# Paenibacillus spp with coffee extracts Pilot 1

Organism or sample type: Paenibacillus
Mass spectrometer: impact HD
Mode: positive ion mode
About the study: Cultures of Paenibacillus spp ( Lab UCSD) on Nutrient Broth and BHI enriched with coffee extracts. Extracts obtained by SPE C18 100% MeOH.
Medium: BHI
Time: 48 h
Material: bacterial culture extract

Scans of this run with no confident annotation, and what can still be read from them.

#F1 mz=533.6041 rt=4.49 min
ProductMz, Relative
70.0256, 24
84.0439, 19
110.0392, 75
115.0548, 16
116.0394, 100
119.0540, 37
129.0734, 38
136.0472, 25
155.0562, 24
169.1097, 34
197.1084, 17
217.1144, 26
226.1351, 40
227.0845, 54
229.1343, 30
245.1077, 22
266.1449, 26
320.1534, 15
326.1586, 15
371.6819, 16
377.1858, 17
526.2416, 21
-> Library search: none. No formula scored well. Fragments with one fitting formula: 115.0548 C9H7+, 84.0439 C4H6NO+. Commonly read as 84.0439 (glutamate or glutamine fragment), though other structures fit.

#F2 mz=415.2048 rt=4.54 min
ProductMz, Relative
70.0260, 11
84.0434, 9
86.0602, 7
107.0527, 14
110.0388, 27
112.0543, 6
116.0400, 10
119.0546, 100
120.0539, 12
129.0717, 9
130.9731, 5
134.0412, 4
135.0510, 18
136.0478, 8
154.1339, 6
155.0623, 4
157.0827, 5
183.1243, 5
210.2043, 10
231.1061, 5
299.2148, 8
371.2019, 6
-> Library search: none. No formula scored well. Fragments with one fitting formula: 154.1339 C8H16N3+, 86.0602 C4H8NO+.

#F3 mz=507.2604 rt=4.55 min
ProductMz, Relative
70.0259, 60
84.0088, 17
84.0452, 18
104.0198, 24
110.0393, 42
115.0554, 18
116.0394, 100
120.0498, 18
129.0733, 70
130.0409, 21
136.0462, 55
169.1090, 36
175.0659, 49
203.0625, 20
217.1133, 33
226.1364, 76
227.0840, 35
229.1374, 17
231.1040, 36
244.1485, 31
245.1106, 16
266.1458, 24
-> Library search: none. No formula scored well. Fragments with one fitting formula: 84.0452 C4H6NO+, 84.0088 C3H2NO2+. Commonly read as 84.0452 (glutamate or glutamine fragment), though other structures fit.

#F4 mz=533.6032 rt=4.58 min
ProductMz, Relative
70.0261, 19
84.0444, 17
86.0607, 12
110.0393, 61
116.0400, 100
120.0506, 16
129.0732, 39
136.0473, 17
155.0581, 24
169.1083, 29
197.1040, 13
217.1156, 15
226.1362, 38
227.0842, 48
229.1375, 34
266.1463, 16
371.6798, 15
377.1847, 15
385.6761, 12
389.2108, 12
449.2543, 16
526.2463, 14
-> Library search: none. No formula scored well. Fragments with one fitting formula: 169.1083 C7H13N4O+, 86.0607 C4H8NO+, 84.0444 C4H6NO+. Commonly read as 84.0444 (glutamate or glutamine fragment), though other structures fit.

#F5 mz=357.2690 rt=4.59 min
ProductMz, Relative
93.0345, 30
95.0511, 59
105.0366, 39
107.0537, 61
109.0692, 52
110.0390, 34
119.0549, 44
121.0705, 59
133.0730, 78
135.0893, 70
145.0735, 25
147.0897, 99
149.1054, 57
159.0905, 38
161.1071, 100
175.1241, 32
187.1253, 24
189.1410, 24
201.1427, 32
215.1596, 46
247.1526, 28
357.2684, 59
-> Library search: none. No formula scored well.

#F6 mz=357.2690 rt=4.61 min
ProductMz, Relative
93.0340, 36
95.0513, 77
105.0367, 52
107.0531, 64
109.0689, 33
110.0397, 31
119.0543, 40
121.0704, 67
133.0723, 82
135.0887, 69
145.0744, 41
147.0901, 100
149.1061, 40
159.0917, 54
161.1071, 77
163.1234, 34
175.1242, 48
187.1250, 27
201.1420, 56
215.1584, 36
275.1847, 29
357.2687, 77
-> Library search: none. No formula scored well. Fragments with one fitting formula: 93.0340 C6H5O+.

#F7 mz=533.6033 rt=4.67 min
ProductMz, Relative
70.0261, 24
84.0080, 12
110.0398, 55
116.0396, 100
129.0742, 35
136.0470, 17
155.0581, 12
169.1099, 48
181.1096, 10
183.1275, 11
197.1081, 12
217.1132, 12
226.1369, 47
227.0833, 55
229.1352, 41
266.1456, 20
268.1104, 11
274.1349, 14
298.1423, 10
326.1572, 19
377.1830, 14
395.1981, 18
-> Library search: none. No formula scored well. Fragments with one fitting formula: 84.0080 C3H2NO2+.

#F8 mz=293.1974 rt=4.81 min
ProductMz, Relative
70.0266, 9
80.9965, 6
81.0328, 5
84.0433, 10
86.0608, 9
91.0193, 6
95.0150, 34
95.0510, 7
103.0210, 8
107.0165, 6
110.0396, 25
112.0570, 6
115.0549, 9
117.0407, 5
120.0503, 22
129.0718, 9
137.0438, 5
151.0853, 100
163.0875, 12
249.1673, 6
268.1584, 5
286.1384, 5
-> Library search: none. No formula scored well. Fragments with one fitting formula: 86.0608 C4H8NO+.

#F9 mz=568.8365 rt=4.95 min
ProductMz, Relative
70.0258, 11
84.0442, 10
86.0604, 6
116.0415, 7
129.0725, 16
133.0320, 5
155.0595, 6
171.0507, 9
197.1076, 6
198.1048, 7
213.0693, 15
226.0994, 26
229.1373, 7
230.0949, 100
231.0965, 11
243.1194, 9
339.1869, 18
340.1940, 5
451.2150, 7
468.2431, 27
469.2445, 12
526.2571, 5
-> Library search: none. No formula scored well. Fragments with one fitting formula: 86.0604 C4H8NO+, 84.0442 C4H6NO+.

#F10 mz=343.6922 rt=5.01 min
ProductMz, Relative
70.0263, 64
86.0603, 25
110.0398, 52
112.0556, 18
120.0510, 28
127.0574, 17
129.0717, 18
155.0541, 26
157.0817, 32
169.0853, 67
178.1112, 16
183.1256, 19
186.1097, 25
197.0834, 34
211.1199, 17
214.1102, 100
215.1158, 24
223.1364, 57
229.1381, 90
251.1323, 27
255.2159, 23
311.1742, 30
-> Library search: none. No formula scored well. Fragments with one fitting formula: 86.0603 C4H8NO+.

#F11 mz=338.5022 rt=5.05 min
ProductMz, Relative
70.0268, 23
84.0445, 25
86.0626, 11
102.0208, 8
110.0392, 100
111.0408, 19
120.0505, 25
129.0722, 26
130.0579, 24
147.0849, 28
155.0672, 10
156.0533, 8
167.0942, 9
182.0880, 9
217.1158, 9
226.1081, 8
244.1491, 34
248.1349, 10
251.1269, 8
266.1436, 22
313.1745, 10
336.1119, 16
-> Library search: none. No formula scored well. Fragments with one fitting formula: 84.0445 C4H6NO+. Commonly read as 84.0445 (glutamate or glutamine fragment), though other structures fit.

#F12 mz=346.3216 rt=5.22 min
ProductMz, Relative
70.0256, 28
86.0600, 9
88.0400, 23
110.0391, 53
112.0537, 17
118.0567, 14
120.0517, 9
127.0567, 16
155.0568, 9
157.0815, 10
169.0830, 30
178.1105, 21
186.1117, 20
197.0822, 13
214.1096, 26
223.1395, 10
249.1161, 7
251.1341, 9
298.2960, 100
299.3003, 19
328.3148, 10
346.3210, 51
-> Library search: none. No formula scored well. Fragments with one fitting formula: 88.0400 C3H6NO2+, 86.0600 C4H8NO+.

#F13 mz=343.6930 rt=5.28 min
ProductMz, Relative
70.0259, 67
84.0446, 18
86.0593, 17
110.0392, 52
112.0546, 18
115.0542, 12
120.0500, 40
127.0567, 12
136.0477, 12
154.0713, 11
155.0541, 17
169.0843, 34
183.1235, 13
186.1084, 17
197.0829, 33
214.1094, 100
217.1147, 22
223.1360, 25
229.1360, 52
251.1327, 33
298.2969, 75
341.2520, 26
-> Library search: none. No formula scored well. Fragments with one fitting formula: 115.0542 C9H7+, 86.0593 C4H8NO+, 84.0446 C4H6NO+. Commonly read as 84.0446 (glutamate or glutamine fragment), though other structures fit.

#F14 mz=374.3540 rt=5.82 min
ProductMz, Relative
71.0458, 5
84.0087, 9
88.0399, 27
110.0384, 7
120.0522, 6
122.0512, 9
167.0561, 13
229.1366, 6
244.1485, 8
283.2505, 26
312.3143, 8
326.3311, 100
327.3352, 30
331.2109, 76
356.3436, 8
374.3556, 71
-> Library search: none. No formula scored well. Fragments with one fitting formula: 88.0399 C3H6NO2+, 84.0087 C3H2NO2+.

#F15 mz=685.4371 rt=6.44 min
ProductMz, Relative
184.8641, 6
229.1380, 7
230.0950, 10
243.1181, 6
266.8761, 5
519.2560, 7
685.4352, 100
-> The ion is C42H63NaO4P+. This ion alone may not settle the call.
